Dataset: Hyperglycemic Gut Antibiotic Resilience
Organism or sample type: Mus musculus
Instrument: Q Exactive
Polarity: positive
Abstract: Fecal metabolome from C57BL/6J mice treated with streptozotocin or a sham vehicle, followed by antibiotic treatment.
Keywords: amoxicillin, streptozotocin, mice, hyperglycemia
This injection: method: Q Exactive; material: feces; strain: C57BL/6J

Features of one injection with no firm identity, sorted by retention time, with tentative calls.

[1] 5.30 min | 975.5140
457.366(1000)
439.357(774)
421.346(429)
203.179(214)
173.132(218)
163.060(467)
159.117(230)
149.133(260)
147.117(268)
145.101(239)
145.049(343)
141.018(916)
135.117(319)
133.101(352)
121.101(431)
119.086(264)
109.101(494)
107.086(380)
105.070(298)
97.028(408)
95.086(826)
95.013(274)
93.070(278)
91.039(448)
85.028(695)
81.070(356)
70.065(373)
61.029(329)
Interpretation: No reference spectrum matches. No confident formula. Low-mass fragments fit 173.132 C13H17+, 159.117 C12H15+, 149.133 C11H17+, 147.117 C11H15+, 145.101 C11H13+, 135.117 C10H15+, 133.101 C10H13+, 121.101 C9H13+, 119.086 C9H11+, 109.101 C8H13+, 107.086 C8H11+, 105.070 C8H9+, 97.028 C5H5O2+, 95.086 C7H11+, 95.013 C5H3O2+, 93.070 C7H9+, 91.039 C3H7O3+, 85.028 C4H5O2+, 81.070 C6H9+, 70.065 C4H8N+, 61.029 C2H5O2+. Commonly read as 70.065 (proline immonium), though other structures fit.

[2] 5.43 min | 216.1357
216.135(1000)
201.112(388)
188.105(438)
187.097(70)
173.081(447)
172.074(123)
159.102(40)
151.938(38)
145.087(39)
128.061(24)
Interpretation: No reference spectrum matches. No confident formula. Losses from the precursor: C2H4 to 188.105. Low-mass fragments fit 159.102 C8H15O3+.

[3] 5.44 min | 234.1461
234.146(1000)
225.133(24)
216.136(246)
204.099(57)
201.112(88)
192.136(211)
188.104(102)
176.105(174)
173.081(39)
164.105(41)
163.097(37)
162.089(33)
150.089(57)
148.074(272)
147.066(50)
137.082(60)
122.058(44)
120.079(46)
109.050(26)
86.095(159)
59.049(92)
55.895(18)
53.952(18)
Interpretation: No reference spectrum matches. No confident formula. Losses from the precursor: H2O to 216.136, C2H2O to 192.136, C2H6O to 188.104. Low-mass fragments fit 59.049 C3H7O+.

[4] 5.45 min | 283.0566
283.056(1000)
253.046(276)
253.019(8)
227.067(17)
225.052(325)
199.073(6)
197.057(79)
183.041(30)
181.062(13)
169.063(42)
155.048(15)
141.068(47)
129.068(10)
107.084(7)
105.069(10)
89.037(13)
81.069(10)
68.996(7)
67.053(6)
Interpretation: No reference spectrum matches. Candidate ion formulas, none certain: C9H16O8P+ (76% of fragment height); C14H12NaO5+ (79% of fragment height). Losses from the precursor: CH2O to 253.046, C3H2O3 to 197.057.

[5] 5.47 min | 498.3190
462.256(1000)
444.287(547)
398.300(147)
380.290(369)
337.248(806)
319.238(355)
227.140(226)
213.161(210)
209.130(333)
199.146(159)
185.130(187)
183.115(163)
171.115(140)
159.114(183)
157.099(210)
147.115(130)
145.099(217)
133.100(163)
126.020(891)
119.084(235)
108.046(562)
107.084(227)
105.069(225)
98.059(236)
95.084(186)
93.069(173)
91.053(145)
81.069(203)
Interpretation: Tentative composition C23H49NO8P+. Another ion of the same compound would help confirm this.

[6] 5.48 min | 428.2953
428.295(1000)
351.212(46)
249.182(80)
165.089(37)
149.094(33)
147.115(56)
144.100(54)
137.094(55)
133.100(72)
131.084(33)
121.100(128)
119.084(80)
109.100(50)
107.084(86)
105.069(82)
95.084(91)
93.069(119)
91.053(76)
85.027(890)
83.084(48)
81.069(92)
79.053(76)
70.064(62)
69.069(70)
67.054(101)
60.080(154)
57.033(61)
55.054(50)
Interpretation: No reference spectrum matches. No confident formula. Low-mass fragments fit 70.064 C4H8N+, 67.054 C5H7+, 60.080 C3H10N+, 57.033 C3H5O+, 55.054 C4H7+.

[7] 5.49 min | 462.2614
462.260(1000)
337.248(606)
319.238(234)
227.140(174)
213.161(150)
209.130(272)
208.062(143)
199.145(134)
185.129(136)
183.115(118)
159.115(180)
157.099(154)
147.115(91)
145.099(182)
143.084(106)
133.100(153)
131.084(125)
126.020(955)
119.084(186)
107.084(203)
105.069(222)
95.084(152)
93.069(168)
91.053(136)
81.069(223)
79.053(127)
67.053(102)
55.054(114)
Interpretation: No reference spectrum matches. Candidate ion formulas, none certain: C20H42NNaO7P+ (63% of fragment height). Low-mass fragments fit 67.053 C5H7+, 55.054 C4H7+.

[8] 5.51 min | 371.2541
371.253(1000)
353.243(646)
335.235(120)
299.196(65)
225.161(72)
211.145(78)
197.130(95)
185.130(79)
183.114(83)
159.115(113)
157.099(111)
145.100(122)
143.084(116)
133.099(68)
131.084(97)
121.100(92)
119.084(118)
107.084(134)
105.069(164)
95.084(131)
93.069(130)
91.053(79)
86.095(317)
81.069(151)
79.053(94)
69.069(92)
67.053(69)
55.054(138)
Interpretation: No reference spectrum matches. No confident formula. Losses from the precursor: H2O to 353.243. Low-mass fragments fit 67.053 C5H7+, 55.054 C4H7+.

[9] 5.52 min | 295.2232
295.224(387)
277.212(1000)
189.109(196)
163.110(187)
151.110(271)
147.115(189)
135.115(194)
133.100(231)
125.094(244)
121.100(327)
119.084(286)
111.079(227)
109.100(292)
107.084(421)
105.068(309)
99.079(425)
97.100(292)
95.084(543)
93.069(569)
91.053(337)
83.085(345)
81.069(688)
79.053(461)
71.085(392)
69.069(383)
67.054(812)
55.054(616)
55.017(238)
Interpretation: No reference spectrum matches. No confident formula. Losses from the precursor: H2O to 277.212. Low-mass fragments fit 69.069 C5H9+, 67.054 C5H7+, 55.054 C4H7+, 55.017 C3H3O+.

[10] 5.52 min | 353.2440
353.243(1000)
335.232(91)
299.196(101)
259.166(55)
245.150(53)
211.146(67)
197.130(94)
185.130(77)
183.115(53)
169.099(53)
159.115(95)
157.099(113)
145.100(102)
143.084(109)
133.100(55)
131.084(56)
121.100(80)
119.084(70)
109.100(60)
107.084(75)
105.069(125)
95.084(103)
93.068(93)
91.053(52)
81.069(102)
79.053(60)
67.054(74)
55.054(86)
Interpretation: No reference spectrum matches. No confident formula. Losses from the precursor: H2O to 335.232. Low-mass fragments fit 67.054 C5H7+, 55.054 C4H7+.

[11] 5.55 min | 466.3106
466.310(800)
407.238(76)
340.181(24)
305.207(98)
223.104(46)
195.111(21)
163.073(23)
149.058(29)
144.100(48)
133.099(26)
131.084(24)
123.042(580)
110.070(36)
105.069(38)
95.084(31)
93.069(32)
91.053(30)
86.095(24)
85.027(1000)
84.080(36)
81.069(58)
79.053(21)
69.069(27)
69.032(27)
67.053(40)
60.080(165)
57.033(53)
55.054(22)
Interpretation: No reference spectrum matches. No confident formula. Low-mass fragments fit 60.080 C3H10N+, 57.033 C3H5O+.

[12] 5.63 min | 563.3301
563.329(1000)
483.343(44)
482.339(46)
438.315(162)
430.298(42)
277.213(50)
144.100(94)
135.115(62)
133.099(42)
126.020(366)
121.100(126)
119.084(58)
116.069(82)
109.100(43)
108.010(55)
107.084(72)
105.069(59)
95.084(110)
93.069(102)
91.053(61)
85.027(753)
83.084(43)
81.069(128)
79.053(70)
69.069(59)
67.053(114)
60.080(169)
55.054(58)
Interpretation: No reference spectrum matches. No confident formula. Low-mass fragments fit 69.069 C5H9+, 67.053 C5H7+, 60.080 C3H10N+, 55.054 C4H7+.

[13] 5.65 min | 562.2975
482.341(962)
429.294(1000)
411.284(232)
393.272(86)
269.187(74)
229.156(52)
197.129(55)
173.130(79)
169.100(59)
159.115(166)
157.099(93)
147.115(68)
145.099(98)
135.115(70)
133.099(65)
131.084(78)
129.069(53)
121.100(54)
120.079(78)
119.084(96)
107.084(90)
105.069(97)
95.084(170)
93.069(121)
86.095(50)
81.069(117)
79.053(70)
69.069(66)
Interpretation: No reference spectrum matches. No confident formula. Losses from the precursor: SO3 to 482.341. Low-mass fragments fit 129.069 C10H9+.

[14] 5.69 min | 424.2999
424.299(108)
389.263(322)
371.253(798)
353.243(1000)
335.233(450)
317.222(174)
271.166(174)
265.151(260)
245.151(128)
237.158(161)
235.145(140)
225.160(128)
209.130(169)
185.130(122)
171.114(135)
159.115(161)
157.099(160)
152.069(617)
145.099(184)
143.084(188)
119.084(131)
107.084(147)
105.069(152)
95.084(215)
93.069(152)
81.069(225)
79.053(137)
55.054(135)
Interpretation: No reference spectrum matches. No confident formula. Losses from the precursor: H2O + NH3 to 389.263. Low-mass fragments fit 55.054 C4H7+.

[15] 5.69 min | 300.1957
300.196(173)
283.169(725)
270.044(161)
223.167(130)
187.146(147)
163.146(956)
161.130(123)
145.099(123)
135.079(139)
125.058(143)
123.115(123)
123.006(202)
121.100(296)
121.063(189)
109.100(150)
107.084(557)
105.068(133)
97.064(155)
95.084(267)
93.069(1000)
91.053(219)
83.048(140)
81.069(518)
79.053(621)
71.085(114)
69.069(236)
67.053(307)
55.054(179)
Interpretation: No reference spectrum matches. No confident formula. Losses from the precursor: NH3 to 283.169. Low-mass fragments fit 71.085 C5H11+, 67.053 C5H7+, 55.054 C4H7+.

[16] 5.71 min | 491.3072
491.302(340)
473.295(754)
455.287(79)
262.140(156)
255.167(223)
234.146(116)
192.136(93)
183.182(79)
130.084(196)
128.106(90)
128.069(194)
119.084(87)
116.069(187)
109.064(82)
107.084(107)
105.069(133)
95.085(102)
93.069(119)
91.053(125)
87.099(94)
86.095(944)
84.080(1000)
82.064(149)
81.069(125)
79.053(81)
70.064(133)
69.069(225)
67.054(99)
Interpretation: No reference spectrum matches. No confident formula. Losses from the precursor: H2O to 473.295. Low-mass fragments fit 69.069 C5H9+, 67.054 C5H7+.

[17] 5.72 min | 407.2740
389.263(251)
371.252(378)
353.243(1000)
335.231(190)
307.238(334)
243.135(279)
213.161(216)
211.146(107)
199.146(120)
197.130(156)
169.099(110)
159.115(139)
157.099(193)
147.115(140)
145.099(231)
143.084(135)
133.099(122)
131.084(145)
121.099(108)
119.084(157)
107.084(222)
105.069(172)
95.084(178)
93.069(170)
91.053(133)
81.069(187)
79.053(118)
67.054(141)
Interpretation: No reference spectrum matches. No confident formula. Losses from the precursor: H2O to 389.263, 2 H2O to 371.252, 3 H2O to 353.243. Low-mass fragments fit 81.069 C6H9+, 67.054 C5H7+.

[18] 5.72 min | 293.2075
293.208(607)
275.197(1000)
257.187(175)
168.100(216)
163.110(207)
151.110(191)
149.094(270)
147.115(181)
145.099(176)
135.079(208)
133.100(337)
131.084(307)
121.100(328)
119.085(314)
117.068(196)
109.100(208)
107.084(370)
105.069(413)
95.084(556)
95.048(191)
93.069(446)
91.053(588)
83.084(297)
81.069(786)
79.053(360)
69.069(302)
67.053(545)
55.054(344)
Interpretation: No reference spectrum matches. No confident formula. Losses from the precursor: H2O to 275.197, 2 H2O to 257.187. Low-mass fragments fit 69.069 C5H9+, 67.053 C5H7+, 55.054 C4H7+.

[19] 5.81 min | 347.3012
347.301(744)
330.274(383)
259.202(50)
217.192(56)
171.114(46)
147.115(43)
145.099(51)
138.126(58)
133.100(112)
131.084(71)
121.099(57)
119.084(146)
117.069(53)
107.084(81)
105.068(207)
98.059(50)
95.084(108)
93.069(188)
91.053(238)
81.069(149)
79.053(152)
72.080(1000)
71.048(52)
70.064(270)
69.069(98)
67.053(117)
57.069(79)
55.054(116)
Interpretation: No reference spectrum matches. No confident formula. Losses from the precursor: NH3 to 330.274. Low-mass fragments fit 69.069 C5H9+, 67.053 C5H7+, 57.069 C4H9+, 55.054 C4H7+.
